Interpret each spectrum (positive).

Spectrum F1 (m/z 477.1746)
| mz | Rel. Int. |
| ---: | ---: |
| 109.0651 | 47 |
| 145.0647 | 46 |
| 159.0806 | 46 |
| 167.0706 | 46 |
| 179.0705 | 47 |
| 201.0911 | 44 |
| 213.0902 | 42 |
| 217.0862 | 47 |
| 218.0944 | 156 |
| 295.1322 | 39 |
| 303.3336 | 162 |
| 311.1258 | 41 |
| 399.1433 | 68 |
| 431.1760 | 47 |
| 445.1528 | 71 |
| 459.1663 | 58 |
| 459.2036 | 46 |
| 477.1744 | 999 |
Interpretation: Best ion formula, uncertain: C24H29O10+. This scan alone may not settle the call. Elutes at 7.9 min.
Fragment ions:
477.1744 precursor
459.1663 C24H27O9+ (H2O lost)
218.0944 C13H14O3+•
217.0862 C13H13O3+
201.0911 C13H13O2+
179.0705 C10H11O3+
167.0706 C9H11O3+
159.0806 C11H11O+
145.0647 C10H9O+
109.0651 C7H9O+

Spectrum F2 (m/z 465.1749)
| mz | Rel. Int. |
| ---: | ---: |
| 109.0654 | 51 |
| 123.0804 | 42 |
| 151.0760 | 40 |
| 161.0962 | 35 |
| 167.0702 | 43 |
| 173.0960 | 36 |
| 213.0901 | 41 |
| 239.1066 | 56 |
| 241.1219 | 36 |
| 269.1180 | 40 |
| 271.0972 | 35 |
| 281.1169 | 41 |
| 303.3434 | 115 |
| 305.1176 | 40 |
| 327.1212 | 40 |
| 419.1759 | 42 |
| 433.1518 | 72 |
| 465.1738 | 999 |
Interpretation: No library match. No confident formula. By mass alone: 151.0760 C9H11O2+, 123.0804 C8H11O+, 109.0654 C7H9O+. Elutes at 7.8 min.

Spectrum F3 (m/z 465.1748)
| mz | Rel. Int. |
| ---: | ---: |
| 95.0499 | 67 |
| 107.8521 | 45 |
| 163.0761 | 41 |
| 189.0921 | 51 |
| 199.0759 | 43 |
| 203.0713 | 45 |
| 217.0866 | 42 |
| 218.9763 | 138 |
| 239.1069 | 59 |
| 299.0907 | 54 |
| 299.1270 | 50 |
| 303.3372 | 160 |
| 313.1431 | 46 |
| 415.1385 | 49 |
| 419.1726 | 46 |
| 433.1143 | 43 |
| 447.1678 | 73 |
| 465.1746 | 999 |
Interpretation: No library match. No confident formula. By mass alone: 95.0499 C6H7O+. Elutes at 7.7 min.

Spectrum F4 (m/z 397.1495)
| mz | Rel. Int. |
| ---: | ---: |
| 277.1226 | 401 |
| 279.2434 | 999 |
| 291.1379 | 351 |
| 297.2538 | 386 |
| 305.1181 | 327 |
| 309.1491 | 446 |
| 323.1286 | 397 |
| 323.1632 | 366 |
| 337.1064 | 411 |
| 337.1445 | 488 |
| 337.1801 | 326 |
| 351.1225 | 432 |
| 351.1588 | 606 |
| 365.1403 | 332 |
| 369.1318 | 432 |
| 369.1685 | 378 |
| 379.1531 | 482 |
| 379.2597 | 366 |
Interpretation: Best ion formula, uncertain: C19H25O9+. The call may need more than this one scan. Elutes at 7.9 min.

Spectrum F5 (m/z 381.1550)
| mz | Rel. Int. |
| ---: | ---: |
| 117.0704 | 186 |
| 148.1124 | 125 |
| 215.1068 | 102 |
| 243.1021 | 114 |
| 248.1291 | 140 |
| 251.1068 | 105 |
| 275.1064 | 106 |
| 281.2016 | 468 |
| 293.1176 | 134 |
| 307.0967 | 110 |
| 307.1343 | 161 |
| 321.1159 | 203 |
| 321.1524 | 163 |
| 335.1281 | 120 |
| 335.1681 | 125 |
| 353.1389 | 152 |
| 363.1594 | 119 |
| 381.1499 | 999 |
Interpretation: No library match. No confident formula. By mass alone: 148.1124 C10H14N+, 117.0704 C9H9+. Elutes at 7.7 min.

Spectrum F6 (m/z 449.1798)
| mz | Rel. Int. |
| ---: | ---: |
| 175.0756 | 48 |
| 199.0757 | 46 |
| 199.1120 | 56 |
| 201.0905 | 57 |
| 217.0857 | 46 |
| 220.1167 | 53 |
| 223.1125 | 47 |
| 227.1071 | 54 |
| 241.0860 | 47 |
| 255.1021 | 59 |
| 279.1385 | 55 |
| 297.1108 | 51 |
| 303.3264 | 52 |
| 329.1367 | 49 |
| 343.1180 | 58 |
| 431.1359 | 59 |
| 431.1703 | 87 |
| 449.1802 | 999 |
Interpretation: Best ion formula, uncertain: C23H29O9+. This scan alone may not settle the call. Elutes at 7.7 min.
Fragment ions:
449.1802 precursor
431.1703 C23H27O8+ (H2O lost)
343.1180 C19H19O6+ (C4H10O3 lost)
279.1385 C19H19O2+ (C4H10O7 lost)
255.1021 C16H15O3+ (C7H14O6 lost)
241.0860 C15H13O3+
227.1071 C15H15O2+
223.1125 C16H15O+
217.0857 C13H13O3+
201.0905 C13H13O2+
199.1120 C14H15O+
199.0757 C13H11O2+
175.0756 C11H11O2+

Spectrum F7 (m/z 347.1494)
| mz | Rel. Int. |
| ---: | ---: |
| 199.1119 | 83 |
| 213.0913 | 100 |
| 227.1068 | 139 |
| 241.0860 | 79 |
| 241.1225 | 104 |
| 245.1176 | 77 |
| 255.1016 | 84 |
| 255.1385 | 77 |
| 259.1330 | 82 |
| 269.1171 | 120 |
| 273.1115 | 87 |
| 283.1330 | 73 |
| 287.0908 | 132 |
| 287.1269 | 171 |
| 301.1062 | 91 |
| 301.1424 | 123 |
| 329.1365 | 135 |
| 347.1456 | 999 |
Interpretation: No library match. No confident formula. Precursor loses CH2O2 + H2O to 283.1330. Elutes at 7.9 min.

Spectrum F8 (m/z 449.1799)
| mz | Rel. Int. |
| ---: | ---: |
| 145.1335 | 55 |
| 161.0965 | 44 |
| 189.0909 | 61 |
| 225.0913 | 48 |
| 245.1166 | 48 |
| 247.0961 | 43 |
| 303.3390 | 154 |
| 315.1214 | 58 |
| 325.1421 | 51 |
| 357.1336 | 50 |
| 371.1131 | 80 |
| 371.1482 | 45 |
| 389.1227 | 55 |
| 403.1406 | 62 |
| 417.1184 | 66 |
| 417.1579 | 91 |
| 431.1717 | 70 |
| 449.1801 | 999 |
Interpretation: Best ion formula, uncertain: C23H29O9+. This scan alone may not settle the call. Elutes at 7.9 min.
Fragment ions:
449.1801 precursor
431.1717 C23H27O8+ (H2O lost)
403.1406 C21H23O8+ (C2H6O lost)
389.1227 C20H21O8+ (C3H8O lost)
371.1131 C20H19O7+ (C3H10O2 lost)
357.1336 C20H21O6+ (C3H8O3 lost)
225.0913 C15H13O2+
189.0909 C12H13O2+
161.0965 C11H13O+

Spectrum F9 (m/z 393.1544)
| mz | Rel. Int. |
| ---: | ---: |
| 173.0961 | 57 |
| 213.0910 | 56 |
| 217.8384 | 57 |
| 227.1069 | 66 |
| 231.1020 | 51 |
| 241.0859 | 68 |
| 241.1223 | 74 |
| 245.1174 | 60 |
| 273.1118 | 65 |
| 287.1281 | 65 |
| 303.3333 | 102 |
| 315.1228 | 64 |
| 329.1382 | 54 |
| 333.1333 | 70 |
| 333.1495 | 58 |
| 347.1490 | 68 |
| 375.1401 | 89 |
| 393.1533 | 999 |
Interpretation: Best ion formula, uncertain: C20H25O8+. Elutes at 7.9 min.
Fragment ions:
393.1533 precursor
347.1490 C19H23O6+ (CH2O2 lost)
333.1333 C18H21O6+ (C2H4O2 lost)
329.1382 C19H21O5+ (CH2O2 + H2O lost)
315.1228 C18H19O5+ (C2H6O3 lost)
287.1281 C17H19O4+ (C3H6O4 lost)
273.1118 C16H17O4+ (C4H8O4 lost)
245.1174 C15H17O3+ (C5H8O5 lost)
241.1223 C16H17O2+ (C4H8O6 lost)
241.0859 C15H13O3+ (C5H12O5 lost)
231.1020 C14H15O3+ (C6H10O5 lost)
227.1069 C15H15O2+ (C5H10O6 lost)
213.0910 C14H13O2+ (C6H12O6 lost)
173.0961 C12H13O+

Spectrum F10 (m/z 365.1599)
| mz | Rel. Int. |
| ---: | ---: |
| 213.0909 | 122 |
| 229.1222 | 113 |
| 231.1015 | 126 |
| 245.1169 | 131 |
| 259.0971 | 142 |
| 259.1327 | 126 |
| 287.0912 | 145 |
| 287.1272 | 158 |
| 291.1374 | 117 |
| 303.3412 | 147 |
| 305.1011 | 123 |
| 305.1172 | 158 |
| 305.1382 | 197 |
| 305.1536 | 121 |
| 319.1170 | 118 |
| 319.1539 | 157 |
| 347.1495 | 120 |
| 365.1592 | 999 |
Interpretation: C19H25O7+; most likely C19H24O7 as [M+H]+. No structure assigned. Elutes at 7.8 min.
Fragment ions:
365.1592 precursor
347.1495 C19H23O6+ (H2O lost)
319.1539 C18H23O5+ (CH2O2 lost)
305.1382 C17H21O5+ (C2H4O2 lost)
287.0912 C16H15O5+ (C3H10O2 lost)
259.1327 C16H19O3+ (C3H6O4 lost)
259.0971 C15H15O4+ (C4H10O3 lost)
245.1169 C15H17O3+ (C4H8O4 lost)
231.1015 C14H15O3+ (C5H10O4 lost)
229.1222 C15H17O2+ (C4H8O5 lost)
213.0909 C14H13O2+ (C5H12O5 lost)

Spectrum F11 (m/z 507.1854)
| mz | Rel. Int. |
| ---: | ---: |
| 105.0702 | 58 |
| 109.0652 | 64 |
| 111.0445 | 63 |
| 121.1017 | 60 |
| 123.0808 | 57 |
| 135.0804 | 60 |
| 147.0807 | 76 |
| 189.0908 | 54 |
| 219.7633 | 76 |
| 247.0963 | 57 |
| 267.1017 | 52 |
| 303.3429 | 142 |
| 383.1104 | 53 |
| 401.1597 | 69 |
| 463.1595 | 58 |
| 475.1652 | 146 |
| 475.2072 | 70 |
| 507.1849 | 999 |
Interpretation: Best ion formula, uncertain: C23H32NaO11+. This scan alone may not settle the call. Elutes at 7.9 min.
Fragment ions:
507.1849 precursor
401.1597 C22H25O7+ (CH7NaO4 lost)
267.1017 C17H15O3+
247.0963 C14H15O4+
189.0908 C12H13O2+
147.0807 C10H11O+
135.0804 C9H11O+
123.0808 C8H11O+
121.1017 C9H13+
111.0445 C6H7O2+
109.0652 C7H9O+
105.0702 C8H9+

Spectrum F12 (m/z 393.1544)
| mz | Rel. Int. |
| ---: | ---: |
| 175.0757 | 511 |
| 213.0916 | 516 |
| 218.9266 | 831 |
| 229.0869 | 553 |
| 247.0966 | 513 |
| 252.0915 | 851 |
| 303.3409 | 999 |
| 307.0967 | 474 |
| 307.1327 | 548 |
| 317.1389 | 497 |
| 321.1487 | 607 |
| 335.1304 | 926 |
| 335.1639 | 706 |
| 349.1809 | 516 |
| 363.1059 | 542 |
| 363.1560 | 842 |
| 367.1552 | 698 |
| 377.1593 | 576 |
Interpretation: Best ion formula, uncertain: C20H25O8+. Elutes at 7.7 min.

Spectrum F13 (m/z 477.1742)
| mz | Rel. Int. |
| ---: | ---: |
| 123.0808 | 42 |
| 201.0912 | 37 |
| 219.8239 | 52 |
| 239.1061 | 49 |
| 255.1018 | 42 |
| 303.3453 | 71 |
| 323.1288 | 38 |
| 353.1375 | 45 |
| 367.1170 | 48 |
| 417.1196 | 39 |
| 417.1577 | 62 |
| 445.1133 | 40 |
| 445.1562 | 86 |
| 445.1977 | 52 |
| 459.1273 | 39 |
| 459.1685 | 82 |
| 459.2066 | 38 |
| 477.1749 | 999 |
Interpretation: Best ion formula, uncertain: C22H30NaO10+. This scan alone may not settle the call. Elutes at 7.8 min.
Fragment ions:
477.1749 precursor
353.1375 C19H22NaO5+ (C3H8O5 lost)
323.1288 C20H19O4+ (C2H11NaO6 lost)
255.1018 C16H15O3+
201.0912 C13H13O2+
123.0808 C8H11O+

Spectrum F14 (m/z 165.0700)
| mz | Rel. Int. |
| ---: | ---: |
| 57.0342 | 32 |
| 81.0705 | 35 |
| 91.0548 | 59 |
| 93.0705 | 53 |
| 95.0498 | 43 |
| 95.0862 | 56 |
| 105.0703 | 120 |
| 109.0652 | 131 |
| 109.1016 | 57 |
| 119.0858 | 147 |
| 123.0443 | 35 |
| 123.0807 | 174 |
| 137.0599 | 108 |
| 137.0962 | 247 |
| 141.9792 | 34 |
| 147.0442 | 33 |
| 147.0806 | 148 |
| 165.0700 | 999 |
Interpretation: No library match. No confident formula. By mass alone: 91.0548 C7H7+. Elutes at 7.8 min.

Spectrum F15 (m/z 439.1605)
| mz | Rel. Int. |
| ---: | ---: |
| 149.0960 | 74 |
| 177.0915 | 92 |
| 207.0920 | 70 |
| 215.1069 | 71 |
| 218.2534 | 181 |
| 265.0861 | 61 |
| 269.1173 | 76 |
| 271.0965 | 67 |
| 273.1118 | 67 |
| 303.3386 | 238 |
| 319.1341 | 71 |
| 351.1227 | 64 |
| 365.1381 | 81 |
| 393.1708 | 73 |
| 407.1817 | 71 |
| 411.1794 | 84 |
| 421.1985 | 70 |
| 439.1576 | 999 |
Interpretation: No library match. No confident formula. Elutes at 7.7 min.

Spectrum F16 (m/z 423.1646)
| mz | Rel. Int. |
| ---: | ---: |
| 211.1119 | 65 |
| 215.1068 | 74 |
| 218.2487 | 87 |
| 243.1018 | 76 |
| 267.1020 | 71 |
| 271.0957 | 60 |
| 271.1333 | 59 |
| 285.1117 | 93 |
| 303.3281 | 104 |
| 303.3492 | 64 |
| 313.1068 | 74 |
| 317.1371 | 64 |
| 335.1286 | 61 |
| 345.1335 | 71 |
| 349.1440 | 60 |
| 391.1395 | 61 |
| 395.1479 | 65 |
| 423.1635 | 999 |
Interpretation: Best ion formula, uncertain: C21H27O9+. Elutes at 7.9 min.

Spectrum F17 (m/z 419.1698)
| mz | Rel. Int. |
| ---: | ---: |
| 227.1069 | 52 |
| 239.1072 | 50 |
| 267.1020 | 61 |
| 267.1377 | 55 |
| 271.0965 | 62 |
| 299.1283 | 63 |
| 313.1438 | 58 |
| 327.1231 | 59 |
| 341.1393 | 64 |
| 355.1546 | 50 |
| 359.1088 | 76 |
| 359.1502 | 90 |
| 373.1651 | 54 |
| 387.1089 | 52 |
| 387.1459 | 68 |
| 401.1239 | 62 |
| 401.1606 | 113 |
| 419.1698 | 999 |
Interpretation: C22H27O8+; most likely C22H26O8 as [M+H]+. No structure assigned. Elutes at 7.9 min.
Fragment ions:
419.1698 precursor
401.1606 C22H25O7+ (H2O lost)
387.1459 C21H23O7+ (CH4O lost)
373.1651 C21H25O6+ (CH2O2 lost)
359.1502 C20H23O6+ (C2H4O2 lost)
355.1546 C21H23O5+ (CH2O2 + H2O lost)
341.1393 C20H21O5+ (C2H6O3 lost)
327.1231 C19H19O5+ (C3H8O3 lost)
313.1438 C19H21O4+ (C3H6O4 lost)
299.1283 C18H19O4+ (C4H8O4 lost)
271.0965 C16H15O4+ (C6H12O4 lost)
267.1377 C18H19O2+ (C4H8O6 lost)
267.1020 C17H15O3+ (C5H12O5 lost)
239.1072 C16H15O2+ (C6H12O6 lost)
227.1069 C15H15O2+ (C7H12O6 lost)

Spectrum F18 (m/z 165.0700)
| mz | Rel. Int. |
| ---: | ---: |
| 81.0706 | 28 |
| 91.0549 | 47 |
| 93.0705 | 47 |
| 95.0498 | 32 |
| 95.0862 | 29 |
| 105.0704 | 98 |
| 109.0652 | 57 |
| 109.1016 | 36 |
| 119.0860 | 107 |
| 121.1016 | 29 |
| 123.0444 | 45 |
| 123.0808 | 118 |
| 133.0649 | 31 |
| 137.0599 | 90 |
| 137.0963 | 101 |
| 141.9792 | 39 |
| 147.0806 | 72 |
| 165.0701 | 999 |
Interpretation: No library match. No confident formula. By mass alone: 91.0549 C7H7+. Elutes at 7.7 min.

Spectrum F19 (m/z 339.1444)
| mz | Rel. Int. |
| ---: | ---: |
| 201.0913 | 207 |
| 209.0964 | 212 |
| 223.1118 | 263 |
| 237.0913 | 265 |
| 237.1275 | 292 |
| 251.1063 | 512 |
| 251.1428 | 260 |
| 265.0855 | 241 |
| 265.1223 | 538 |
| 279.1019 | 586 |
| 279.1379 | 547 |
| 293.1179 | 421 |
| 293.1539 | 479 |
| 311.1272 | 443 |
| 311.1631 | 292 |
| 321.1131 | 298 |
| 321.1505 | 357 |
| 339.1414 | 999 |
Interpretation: The ion is C17H23O7+. Another ion of the same compound would help confirm this. Elutes at 7.8 min.

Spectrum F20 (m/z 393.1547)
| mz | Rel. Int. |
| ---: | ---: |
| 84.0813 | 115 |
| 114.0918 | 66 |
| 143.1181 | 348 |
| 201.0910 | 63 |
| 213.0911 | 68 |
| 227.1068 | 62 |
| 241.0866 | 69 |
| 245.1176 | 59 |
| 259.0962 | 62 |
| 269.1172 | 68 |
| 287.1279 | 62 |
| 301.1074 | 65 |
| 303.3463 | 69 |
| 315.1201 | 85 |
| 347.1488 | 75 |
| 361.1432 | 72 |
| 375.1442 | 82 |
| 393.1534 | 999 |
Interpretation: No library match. No confident formula. Precursor loses H2O to 375.1442, CH2O2 to 347.1488, C6H12O6 to 213.0911. By mass alone: 143.1181 C7H15N2O+, 114.0918 C6H12NO+, 84.0813 C5H10N+. Elutes at 7.7 min.

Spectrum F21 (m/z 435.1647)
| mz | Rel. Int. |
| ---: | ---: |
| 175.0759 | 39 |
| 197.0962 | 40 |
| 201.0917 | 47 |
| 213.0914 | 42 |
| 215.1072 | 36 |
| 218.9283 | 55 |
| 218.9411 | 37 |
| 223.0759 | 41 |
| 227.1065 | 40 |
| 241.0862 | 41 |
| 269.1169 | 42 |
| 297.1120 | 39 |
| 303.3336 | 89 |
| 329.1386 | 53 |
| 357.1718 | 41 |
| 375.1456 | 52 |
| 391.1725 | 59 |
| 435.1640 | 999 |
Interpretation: Best ion formula, uncertain: C22H27O9+. Elutes at 7.9 min.
Fragment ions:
435.1640 precursor
375.1456 C20H23O7+ (C2H4O2 lost)
357.1718 C21H25O5+ (CH2O4 lost)
329.1386 C19H21O5+ (C3H6O4 lost)
297.1120 C18H17O4+ (C4H10O5 lost)
269.1169 C17H17O3+ (C5H10O6 lost)
241.0862 C15H13O3+ (C7H14O6 lost)
227.1065 C15H15O2+
223.0759 C15H11O2+
215.1072 C14H15O2+
213.0914 C14H13O2+
201.0917 C13H13O2+
197.0962 C14H13O+
175.0759 C11H11O2+

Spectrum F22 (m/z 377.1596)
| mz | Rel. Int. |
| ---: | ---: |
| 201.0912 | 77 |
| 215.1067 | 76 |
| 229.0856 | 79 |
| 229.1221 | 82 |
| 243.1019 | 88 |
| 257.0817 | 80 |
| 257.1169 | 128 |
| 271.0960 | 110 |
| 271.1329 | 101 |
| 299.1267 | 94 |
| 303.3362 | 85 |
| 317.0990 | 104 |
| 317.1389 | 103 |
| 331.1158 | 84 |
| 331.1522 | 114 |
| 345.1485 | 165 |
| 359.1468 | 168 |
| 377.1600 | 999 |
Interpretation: The ion is C20H25O7+. Elutes at 7.8 min.
Fragment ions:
377.1600 precursor
317.1389 C18H21O5+ (C2H4O2 lost)
271.1329 C17H19O3+ (C3H6O4 lost)
257.1169 C16H17O3+ (C4H8O4 lost)
257.0817 C15H13O4+ (C5H12O3 lost)
243.1019 C15H15O3+ (C5H10O4 lost)
229.1221 C15H17O2+ (C5H8O5 lost)
229.0856 C14H13O3+ (C6H12O4 lost)
215.1067 C14H15O2+ (C6H10O5 lost)
201.0912 C13H13O2+ (C7H12O5 lost)

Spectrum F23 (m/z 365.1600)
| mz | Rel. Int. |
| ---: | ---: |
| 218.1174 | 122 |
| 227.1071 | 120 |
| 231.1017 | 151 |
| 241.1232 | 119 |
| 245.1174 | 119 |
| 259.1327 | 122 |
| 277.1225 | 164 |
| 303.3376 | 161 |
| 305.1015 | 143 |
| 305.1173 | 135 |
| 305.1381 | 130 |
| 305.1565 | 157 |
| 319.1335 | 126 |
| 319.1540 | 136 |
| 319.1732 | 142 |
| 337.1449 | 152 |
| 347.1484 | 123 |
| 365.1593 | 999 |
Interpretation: The ion is C19H25O7+. Elutes at 7.7 min.
Fragment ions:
365.1593 precursor
319.1540 C18H23O5+ (CH2O2 lost)
305.1381 C17H21O5+ (C2H4O2 lost)
259.1327 C16H19O3+ (C3H6O4 lost)
245.1174 C15H17O3+ (C4H8O4 lost)
241.1232 C16H17O2+ (C3H8O5 lost)
231.1017 C14H15O3+ (C5H10O4 lost)
227.1071 C15H15O2+ (C4H10O5 lost)

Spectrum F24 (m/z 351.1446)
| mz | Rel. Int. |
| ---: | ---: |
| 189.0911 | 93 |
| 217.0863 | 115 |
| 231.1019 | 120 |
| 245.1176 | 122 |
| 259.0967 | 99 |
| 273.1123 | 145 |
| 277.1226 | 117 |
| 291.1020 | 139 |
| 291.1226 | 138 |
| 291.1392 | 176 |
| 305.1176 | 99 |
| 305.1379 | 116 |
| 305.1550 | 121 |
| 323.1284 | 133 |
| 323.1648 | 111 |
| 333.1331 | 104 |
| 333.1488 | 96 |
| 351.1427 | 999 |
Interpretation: Best ion formula, uncertain: C18H23O7+. Elutes at 7.8 min.
Fragment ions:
351.1427 precursor
333.1331 C18H21O6+ (H2O lost)
291.1226 C16H19O5+ (C2H4O2 lost)
273.1123 C16H17O4+ (C2H6O3 lost)
259.0967 C15H15O4+ (C3H8O3 lost)
245.1176 C15H17O3+ (C3H6O4 lost)
231.1019 C14H15O3+ (C4H8O4 lost)
217.0863 C13H13O3+ (C5H10O4 lost)
189.0911 C12H13O2+ (C6H10O5 lost)

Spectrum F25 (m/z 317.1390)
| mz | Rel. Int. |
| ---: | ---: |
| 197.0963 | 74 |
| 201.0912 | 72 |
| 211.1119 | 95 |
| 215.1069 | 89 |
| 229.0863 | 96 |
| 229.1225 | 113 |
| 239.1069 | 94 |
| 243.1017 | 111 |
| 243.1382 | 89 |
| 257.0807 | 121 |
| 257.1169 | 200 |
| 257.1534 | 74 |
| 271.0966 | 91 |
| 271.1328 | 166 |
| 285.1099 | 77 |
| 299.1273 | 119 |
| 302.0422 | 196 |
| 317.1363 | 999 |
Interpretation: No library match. No confident formula. Precursor loses C2H6O to 271.0966, C2H2O3 to 243.1382. Elutes at 7.8 min.

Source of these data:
Listed for the study as a whole: Synechococcus, environmental samples
Mass spectrometer: Orbitrap QExactive HF
Study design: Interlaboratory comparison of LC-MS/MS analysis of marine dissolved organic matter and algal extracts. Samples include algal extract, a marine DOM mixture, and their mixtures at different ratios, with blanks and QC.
Preparation in this study: Solid-phase extracted DOM and algal extracts, reversed-phase LC, Orbitrap Q Exactive HF, positive mode MS2.
Run details: material: mixture of algal extract and marine DOM
Project: DOM Interlab-LCMS 2021 - lab15
